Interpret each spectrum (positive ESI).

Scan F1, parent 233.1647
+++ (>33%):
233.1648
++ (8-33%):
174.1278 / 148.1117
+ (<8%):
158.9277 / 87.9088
C14H21N2O+; most likely C14H20N2O as [M+H]+. No structure assigned. (p = 0.89). It comes off at 6 s.
Annotated peaks: 148.1117 C10H14N+ loss of C4H7NO; 174.1278 C12H16N+ loss of C2H5NO; 233.1648 C14H21N2O+ precursor

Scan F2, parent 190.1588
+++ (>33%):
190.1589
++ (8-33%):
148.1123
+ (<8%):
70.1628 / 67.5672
The ion is C13H20N+. A better scan would help confirm this. (p = 0.94). It comes off at 7 s.
Annotated peaks: 148.1123 C10H14N+ loss of C3H6; 190.1589 C13H20N+ precursor

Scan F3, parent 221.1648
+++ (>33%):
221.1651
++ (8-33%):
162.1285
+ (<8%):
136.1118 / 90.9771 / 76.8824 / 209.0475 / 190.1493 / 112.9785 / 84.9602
Best ion formula, uncertain: C13H21N2O+. It comes off at 8 s.

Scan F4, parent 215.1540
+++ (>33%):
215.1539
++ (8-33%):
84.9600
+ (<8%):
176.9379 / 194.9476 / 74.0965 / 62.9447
The ion is C14H19N2+. Another ion of the same compound would help confirm this. It comes off at 8 s.

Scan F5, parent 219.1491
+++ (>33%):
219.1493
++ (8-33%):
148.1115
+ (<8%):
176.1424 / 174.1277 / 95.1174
C13H19N2O+; most likely C13H18N2O as [M+H]+. No structure assigned. (p = 0.89). It comes off at 9 s.
Annotated peaks: 148.1115 C10H14N+ loss of C3H5NO; 174.1277 C12H16N+ loss of CH3NO; 176.1424 C12H18N+ loss of HNCO; 219.1493 C13H19N2O+ precursor

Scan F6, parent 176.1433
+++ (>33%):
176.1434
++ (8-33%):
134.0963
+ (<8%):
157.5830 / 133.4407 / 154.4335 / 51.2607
The ion is C12H18N+. A better scan would help confirm this. (p = 0.96). It comes off at 17 s.
Annotated peaks: 134.0963 C9H12N+ loss of C3H6; 176.1434 C12H18N+ precursor

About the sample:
Mass spectrometer: Q Exactive
Method: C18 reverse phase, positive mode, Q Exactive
Run type: blank
Study: CMI - SEED - Cecum Metabolomics
Keywords: rat, cecum, SEED, CMI
MassIVE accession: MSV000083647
